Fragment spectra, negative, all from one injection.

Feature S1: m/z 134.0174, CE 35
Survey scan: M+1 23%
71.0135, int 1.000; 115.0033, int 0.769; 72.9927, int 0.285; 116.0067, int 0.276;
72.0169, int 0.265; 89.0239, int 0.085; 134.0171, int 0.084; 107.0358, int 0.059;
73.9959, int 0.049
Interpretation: Likely Malic acid, O=C(O)CC(O)C(=O)O (C4H6O5, [M-H]-). What was isolated is the M+1 isotope of that ion. It comes off at 6.1 min.

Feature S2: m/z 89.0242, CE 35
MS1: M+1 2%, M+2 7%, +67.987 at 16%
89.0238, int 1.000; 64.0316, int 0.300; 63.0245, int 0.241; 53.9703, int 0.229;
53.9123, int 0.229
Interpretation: Tentative composition C3H5O3-. A better scan would help confirm this. It comes off at 6.1 min.

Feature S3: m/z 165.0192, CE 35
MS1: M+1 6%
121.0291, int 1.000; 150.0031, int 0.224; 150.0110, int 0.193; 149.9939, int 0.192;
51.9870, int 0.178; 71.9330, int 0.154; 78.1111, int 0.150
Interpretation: C8H5O4-; most likely C8H6O4 as [M-H]-. No structure assigned. Much of the strong signal is not assigned to this ion. It comes off at 6.1 min.

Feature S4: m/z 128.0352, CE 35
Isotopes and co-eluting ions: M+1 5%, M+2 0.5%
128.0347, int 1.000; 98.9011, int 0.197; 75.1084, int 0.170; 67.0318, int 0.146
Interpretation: Tentative composition C5H6NO3-. It comes off at 6.1 min.

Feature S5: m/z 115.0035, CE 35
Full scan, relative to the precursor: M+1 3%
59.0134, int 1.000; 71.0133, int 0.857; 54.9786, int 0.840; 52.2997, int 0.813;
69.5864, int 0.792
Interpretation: Ion formula C4H3O4-; adduct and structure open. Much of the strong signal is not assigned to this ion. It comes off at 6.1 min.

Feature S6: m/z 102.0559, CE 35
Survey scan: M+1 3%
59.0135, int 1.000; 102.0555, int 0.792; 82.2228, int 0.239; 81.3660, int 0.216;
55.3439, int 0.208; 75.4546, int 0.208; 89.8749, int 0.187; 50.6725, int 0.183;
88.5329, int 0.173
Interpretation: Ion formula C4H8NO2-; adduct and structure open. A better scan would help confirm this. It comes off at 6.1 min.

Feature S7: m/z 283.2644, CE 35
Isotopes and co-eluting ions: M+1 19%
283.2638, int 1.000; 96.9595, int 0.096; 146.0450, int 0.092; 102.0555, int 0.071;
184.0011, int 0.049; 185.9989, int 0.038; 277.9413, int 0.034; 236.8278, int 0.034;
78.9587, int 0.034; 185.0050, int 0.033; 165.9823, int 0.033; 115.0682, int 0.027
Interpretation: C18H35O2-; most likely C18H36O2 as [M-H]-. No structure assigned. It comes off at 6.1 min.

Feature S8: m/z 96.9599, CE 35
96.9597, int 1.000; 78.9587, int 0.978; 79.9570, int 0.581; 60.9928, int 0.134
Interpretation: Likely inorganic or metal-containing ion. The spectrum may be mixed. It comes off at 6.1 min.

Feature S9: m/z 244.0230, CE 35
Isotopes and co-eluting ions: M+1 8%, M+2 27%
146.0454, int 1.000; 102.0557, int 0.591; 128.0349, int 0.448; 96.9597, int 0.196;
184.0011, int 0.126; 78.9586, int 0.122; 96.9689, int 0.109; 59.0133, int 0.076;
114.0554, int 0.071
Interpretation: Tentative composition C5H11NO8P-. Class: Carboxylic acids and derivatives. It comes off at 6.1 min.
Assigned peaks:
- m/z 59.0133 C2H3O2-
- m/z 78.9586 O3P-
- m/z 96.9689 H2O4P-
- m/z 102.0557 C4H8NO2-
- m/z 114.0554 C5H8NO2-
- m/z 128.0349 C5H6NO3-
- m/z 146.0454 C5H8NO4-
- m/z 184.0011 C3H7NO6P-

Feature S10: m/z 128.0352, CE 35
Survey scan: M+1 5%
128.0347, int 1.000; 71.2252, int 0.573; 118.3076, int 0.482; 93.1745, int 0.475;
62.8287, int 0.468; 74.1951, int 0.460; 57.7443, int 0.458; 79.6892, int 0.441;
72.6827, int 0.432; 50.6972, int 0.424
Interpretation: Ion formula C5H6NO3-; adduct and structure open. A better scan would help confirm this. Much of the strong signal is not assigned to this ion. It comes off at 6.1 min.

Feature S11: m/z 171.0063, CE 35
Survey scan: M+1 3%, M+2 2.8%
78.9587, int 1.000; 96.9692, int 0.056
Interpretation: [M-H]- of C3H9O6P; best candidate, uncertain: Glycerol 3-phosphate, O=P(O)(O)OCC(O)CO. It comes off at 6.2 min.
Assigned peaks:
- m/z 78.9587 O3P-
- m/z 96.9692 H2O4P-
Structure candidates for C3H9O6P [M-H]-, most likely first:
- Glycerol 3-phosphate, O=P(O)(O)OCC(O)CO, p=0.53
- Glycerol 2-phosphate, O=P(O)(O)OC(CO)CO, p=0.23
- other, p=0.24

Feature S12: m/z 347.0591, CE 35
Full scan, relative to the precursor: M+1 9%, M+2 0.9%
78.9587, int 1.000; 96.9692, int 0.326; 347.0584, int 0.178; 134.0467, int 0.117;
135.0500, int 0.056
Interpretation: Likely adenosine 5'-monophosphate, Nc1ncnc2c1ncn2C1OC(COP(=O)(O)O)C(O)C1O (C10H14N5O7P, [M-H]-). Class: Purine nucleotides. What was isolated is the M+1 isotope of that ion. It comes off at 6.2 min.

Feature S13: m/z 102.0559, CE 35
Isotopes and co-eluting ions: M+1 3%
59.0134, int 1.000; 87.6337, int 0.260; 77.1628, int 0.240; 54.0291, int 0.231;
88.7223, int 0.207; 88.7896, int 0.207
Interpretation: Ion formula C4H8NO2-; adduct and structure open. A better scan would help confirm this. Much of the strong signal is not assigned to this ion. It comes off at 6.2 min.

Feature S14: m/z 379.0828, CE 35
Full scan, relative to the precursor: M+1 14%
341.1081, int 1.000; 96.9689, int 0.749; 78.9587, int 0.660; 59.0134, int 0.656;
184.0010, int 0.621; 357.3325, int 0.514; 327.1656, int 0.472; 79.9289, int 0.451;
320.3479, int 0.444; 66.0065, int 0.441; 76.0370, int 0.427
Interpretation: Tentative composition C11H22O12P-. What was isolated is the M+2 isotope of that ion. It comes off at 6.2 min.

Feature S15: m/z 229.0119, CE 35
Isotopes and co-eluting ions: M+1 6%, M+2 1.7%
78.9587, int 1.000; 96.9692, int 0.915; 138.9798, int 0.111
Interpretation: [M-H]- of C5H11O8P; best candidate, uncertain: Ribose-5-phosphate, O=CC(O)C(O)C(O)COP(=O)(O)O. It comes off at 6.2 min.
Assigned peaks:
- m/z 78.9587 O3P-
- m/z 96.9692 H2O4P-
- m/z 138.9798 C2H4O5P-
Structure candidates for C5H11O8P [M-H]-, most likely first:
- Ribose-5-phosphate, O=CC(O)C(O)C(O)COP(=O)(O)O, p=0.59
- Ribose 5-phosphate, O=P(O)(O)OCC1OC(O)C(O)C1O, p=0.08
- other, p=0.33

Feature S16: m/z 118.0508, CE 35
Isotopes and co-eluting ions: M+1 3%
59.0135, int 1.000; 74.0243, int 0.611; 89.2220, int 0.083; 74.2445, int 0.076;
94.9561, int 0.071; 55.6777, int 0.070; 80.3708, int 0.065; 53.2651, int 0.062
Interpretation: C4H8NO3-; most likely C4H9NO3 as [M-H]-. No structure assigned. It comes off at 6.2 min.
Assigned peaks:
- m/z 59.0135 C2H3O2-
- m/z 74.0243 C2H4NO2-
Structure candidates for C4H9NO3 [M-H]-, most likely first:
- .gamma.-Amino-.beta.-hydroxybutyric acid, NCC(O)CC(=O)O, p=0.26
- threonine, CC(O)C(N)C(=O)O, p=0.06
- other, p=0.68

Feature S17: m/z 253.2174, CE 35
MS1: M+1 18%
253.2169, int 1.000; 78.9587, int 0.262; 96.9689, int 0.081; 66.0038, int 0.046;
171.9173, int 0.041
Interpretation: Tentative composition C16H29O2-. It comes off at 6.2 min.

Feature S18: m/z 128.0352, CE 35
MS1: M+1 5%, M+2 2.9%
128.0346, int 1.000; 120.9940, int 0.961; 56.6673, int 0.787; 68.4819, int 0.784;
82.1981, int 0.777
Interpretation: Ion formula C5H6NO3-; adduct and structure open. A better scan would help confirm this. Much of the strong signal is not assigned to this ion. It comes off at 6.2 min.

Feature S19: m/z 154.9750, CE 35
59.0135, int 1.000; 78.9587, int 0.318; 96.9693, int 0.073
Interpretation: [M-H]- of C2H5O6P; best candidate, uncertain: 2-Phosphoglycolic Acid, O=C(O)COP(=O)(O)O. It comes off at 6.2 min.
Assigned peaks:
- m/z 59.0135 C2H3O2-
- m/z 78.9587 O3P-
- m/z 96.9693 H2O4P-
Structure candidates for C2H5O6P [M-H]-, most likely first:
- 2-Phosphoglycolic Acid, O=C(O)COP(=O)(O)O, p=0.70
- other, p=0.30

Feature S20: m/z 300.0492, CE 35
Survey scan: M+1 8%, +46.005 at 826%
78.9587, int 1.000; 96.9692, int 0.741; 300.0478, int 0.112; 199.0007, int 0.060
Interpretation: [M-H]- of C8H16NO9P; best candidate, uncertain: N-Acetyl-D-Glucosamine 6-Phosphate, CC(=O)NC1C(O)OC(COP(=O)(O)O)C(O)C1O. Class: Organooxygen compounds. It comes off at 6.2 min.
Assigned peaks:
- m/z 78.9587 O3P-
- m/z 96.9692 H2O4P-
- m/z 199.0007 C4H8O7P-
- m/z 300.0478 C8H15NO9P- precursor
Structure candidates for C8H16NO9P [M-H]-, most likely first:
- N-Acetyl-D-Glucosamine 6-Phosphate, CC(=O)NC1C(O)OC(COP(=O)(O)O)C(O)C1O, p=0.61
- CC(=O)NC(C=O)C(O)C(O)C(O)COP(=O)(O)O, p=0.07
- other, p=0.32

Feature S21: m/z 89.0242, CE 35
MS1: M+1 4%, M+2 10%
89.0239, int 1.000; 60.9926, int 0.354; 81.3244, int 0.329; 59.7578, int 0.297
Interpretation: Tentative composition C3H5O3-. A better scan would help confirm this. It comes off at 6.3 min.

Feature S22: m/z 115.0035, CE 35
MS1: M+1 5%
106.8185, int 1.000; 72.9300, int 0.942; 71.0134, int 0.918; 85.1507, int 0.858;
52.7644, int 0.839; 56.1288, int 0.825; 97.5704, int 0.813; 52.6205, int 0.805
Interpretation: Ion formula C4H3O4-; adduct and structure open. A better scan would help confirm this. Much of the strong signal is not assigned to this ion. It comes off at 6.3 min.

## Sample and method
Organism or sample type: Vibrio cholerae
MS platform: Thermo Fusion Orbitrap
Sample metadata: material: bacterial cells; method: hilic neg; strain: N16961 background; factor: mutanat; sample source: Bacterial origin
Title: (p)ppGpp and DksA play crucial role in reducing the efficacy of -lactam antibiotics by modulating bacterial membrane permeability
